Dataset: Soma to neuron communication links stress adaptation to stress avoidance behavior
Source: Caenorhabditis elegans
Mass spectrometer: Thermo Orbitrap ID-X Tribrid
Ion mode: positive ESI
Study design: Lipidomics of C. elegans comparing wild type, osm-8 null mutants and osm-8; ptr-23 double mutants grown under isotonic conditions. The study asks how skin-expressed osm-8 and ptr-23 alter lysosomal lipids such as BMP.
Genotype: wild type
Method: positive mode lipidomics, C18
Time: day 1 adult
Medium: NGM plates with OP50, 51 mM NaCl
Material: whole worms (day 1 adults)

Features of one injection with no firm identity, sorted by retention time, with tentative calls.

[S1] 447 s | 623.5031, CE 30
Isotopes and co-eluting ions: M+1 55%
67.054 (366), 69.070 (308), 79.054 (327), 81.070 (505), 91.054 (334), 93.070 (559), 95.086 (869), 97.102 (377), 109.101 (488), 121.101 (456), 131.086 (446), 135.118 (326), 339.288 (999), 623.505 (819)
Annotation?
Ion formula probably C41H67O4+. Estimated probability 0.86.
Fragment ions: 623.505 = C41H67O4+ (precursor); 339.288 = C21H39O3+; 135.118 = C10H15+; 131.086 = C10H11+; 121.101 = C9H13+; 109.101 = C8H13+; 97.102 = C7H13+; 95.086 = C7H11+; 93.070 = C7H9+; 91.054 = C7H7+; 81.070 = C6H9+; 79.054 = C6H7+; 69.070 = C5H9+; 67.054 = C5H7+

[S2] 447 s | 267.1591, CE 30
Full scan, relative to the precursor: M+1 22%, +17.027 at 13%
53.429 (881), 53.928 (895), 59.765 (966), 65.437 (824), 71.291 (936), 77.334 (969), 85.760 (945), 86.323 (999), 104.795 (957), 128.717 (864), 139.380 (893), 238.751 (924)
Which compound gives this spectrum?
Ion formula probably C15H23O4+. A better scan would help confirm this. Much of the strong signal is not assigned to this ion.

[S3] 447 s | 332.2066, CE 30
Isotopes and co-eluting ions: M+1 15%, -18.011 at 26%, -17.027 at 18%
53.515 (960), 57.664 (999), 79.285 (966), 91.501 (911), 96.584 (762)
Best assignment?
Ion formula probably C16H30NO6+. A better scan would help confirm this. Much of the strong signal is not assigned to this ion.

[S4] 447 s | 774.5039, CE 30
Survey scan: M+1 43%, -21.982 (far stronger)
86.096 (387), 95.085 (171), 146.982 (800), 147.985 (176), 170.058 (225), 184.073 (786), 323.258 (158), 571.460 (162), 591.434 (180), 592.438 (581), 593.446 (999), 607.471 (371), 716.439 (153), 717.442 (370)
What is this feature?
C42H74NNaO8P+; most likely C42H74NO8P as [M+Na]+. No structure assigned. A better scan would help confirm this. Estimated probability 0.91.
Fragment ions: 716.439 = C39H66NaO8P+•; 607.471 = C40H63O4+; 591.434 = C30H65NaO7P+; 323.258 = C20H35O3+; 146.982 = C2H5NaO4P+; 95.085 = C7H11+; 86.096 = C5H12N+

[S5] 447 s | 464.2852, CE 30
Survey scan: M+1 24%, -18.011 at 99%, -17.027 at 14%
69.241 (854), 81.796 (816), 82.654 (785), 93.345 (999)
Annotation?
Ion formula probably C22H42NO9+. Another ion of the same compound would help confirm this. Much of the strong signal is not assigned to this ion.

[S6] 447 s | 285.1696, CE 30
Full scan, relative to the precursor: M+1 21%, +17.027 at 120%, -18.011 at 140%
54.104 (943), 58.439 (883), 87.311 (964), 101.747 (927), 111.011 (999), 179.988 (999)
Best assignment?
Ion formula probably C15H25O5+. Another ion of the same compound would help confirm this. Much of the strong signal is not assigned to this ion.

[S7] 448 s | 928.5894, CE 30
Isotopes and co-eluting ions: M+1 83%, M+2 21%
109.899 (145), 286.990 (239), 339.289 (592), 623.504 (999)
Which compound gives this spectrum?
Ion formula probably C49H87NO13P+. A better scan would help confirm this. Estimated probability 0.70.
Fragment ions: 623.504 = C37H70NO4P+•; 339.289 = C21H39O3+; 286.990 = C9H5NO10+•

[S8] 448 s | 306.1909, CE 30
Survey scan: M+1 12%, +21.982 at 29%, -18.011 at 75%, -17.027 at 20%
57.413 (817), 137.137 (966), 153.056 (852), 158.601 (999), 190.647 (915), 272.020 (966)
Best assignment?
Ion formula probably C14H28NO6+. A better scan would help confirm this. Much of the strong signal is not assigned to this ion.

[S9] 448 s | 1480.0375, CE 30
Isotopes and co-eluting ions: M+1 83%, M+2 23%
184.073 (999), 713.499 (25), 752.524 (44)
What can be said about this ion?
Ion formula probably C82H149N2O16P2+.
Fragment ions: 184.073 = C5H15NO4P+

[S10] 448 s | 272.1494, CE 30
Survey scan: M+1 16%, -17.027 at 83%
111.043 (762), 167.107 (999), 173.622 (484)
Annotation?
C13H22NO5+; most likely C13H18O5 as [M+NH4]+. No structure assigned. A better scan would help confirm this. Estimated probability 0.86.
Fragment ions: 167.107 = C10H15O2+; 111.043 = C6H7O2+

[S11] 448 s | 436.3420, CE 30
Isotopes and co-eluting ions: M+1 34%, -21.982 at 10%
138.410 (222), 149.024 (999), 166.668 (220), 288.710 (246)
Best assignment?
Ion formula C26H46NO4+; adduct and structure open. A better scan would help confirm this. Estimated probability 0.91.
Fragment ions: 149.024 = C8H5O3+
Ranked candidates for C26H42O4 [M+NH4]+: Dinonyl phthalate, CCCCCCCCCOC(=O)c1ccccc1C(=O)OCCCCCCCCC 0.09; 2-octadecoxycarbonylbenzoic acid, CCCCCCCCCCCCCCCCCCOC(=O)c1ccccc1C(=O)O 0.03; Octyl decyl phthalate, CCCCCCCCCCOC(=O)c1ccccc1C(=O)OCCCCCCCC 0.03; none of these 0.85

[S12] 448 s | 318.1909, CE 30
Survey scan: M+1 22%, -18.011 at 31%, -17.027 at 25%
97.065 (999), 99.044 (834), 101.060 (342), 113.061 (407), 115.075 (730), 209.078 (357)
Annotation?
C15H28NO6+; most likely C15H24O6 as [M+NH4]+. No structure assigned. Estimated probability 0.87.
Fragment ions: 115.075 = C6H11O2+; 101.060 = C5H9O2+; 99.044 = C5H7O2+; 97.065 = C6H9O+

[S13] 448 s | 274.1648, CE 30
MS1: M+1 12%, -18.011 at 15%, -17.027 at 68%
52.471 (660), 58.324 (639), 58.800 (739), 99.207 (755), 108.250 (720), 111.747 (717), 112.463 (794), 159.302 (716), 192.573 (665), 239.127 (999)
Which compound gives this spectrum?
Ion formula C13H24NO5+; adduct and structure open. A better scan would help confirm this. Much of the strong signal is not assigned to this ion.

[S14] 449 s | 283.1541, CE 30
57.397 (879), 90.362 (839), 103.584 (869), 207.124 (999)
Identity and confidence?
Ion formula probably C15H23O5+. A better scan would help confirm this. Much of the strong signal is not assigned to this ion. The spectrum may be mixed.

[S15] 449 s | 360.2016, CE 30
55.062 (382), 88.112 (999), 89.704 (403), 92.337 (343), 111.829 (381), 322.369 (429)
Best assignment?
Ion formula probably C17H30NO7+. Another ion of the same compound would help confirm this. Much of the strong signal is not assigned to this ion. The spectrum may be mixed.

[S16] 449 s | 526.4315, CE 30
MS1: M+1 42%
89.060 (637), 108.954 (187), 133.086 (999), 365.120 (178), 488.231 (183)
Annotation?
C27H60NO8+; most likely C27H56O8 as [M+NH4]+. No structure assigned. A better scan would help confirm this. Estimated probability 0.83.
Ranked candidates for C27H56O8 [M+NH4]+: CCCCCCCCCCCCCOCCOCCOCCOCCOCCOCCOCCO 0.21; CCCCCCCCCCCC(C)OCCOCCOCCOCCOCCOCCOCCO (in silico) 0.05; none of these 0.74

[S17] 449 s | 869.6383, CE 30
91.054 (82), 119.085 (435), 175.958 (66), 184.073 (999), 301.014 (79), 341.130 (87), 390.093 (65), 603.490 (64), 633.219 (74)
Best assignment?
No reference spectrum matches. No formula scored well. Fragments with one fitting formula: 119.085 C9H11+, 91.054 C7H7+.

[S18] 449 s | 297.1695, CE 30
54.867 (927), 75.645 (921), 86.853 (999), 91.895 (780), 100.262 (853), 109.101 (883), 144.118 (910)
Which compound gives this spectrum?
Ion formula probably C16H25O5+. Another ion of the same compound would help confirm this. Much of the strong signal is not assigned to this ion. The spectrum may be mixed.

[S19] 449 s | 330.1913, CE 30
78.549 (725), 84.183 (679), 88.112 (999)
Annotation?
Ion formula probably C16H28NO6+. A better scan would help confirm this. Much of the strong signal is not assigned to this ion. The spectrum may be mixed.

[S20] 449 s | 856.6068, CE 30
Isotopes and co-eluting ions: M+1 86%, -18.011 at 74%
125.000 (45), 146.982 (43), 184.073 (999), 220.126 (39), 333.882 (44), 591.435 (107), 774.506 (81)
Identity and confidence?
Tentatively the lipid PS 41:3 (C47H86NO10P, [M+H]+). A better scan would help confirm this. Estimated probability 0.67.
Fragment ions: 184.073 = C5H15NO4P+; 125.000 = C2H6O4P+

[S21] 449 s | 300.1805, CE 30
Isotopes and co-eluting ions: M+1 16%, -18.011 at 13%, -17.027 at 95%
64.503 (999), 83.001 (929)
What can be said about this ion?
Ion formula probably C15H26NO5+. A better scan would help confirm this. Much of the strong signal is not assigned to this ion.

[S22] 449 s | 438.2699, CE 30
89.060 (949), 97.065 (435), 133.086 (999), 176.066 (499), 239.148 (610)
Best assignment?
Ion formula probably C20H40NO9+. Another ion of the same compound would help confirm this. Estimated probability 0.65. The spectrum may be mixed.
Fragment ions: 239.148 = C10H23O6+; 133.086 = C6H13O3+; 97.065 = C6H9O+; 89.060 = C4H9O2+

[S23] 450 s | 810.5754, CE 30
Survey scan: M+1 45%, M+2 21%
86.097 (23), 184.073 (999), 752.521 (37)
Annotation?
Ion formula probably C42H83NO11P+. The selected precursor is its M+2 isotope peak. Estimated probability 0.69.

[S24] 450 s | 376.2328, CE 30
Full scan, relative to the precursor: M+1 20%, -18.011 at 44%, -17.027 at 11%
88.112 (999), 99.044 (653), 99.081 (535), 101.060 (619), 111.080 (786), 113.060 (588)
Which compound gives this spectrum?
Ion formula probably C18H34NO7+. Estimated probability 0.60.
Fragment ions: 113.060 = C6H9O2+; 111.080 = C7H11O+; 101.060 = C5H9O2+; 99.081 = C6H11O+; 99.044 = C5H7O2+; 88.112 = C5H14N+

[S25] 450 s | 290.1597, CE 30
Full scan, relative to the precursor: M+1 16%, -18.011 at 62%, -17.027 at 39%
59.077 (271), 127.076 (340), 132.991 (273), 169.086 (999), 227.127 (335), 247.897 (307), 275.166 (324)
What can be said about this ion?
Ion formula probably C13H24NO6+. Estimated probability 0.53.
Fragment ions: 227.127 = C12H19O4+ loss of CH5NO2; 169.086 = C9H13O3+; 127.076 = C7H11O2+
Ranked candidates for C13H23NO6 [M+H]+: diethyl 2-[(2S)-4-methyl-1-nitropentan-2-yl]propanedioate, CCOC(=O)C(C(=O)OCC)C(CC(C)C)C[N+](=O)[O-] 0.22; none of these 0.78

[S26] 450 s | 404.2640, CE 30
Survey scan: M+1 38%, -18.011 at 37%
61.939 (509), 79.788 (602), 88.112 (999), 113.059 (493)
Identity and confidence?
Ion formula probably C20H38NO7+. Another ion of the same compound would help confirm this. Estimated probability 0.72.
Fragment ions: 113.059 = C6H9O2+; 88.112 = C5H14N+

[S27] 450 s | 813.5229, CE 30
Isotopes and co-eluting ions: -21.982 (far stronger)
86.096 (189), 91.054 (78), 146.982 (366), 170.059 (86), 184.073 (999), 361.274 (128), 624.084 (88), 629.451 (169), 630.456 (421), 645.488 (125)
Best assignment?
Ion formula C45H76NNaO8P+; adduct and structure open. The selected precursor is its M+1 isotope peak. Estimated probability 0.96.

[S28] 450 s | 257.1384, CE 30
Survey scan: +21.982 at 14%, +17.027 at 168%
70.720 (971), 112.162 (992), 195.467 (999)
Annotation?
Ion formula probably C13H21O5+. Another ion of the same compound would help confirm this.

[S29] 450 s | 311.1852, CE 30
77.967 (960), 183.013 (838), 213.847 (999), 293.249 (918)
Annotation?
Ion formula probably C17H27O5+. Another ion of the same compound would help confirm this. Much of the strong signal is not assigned to this ion. The spectrum may be mixed.
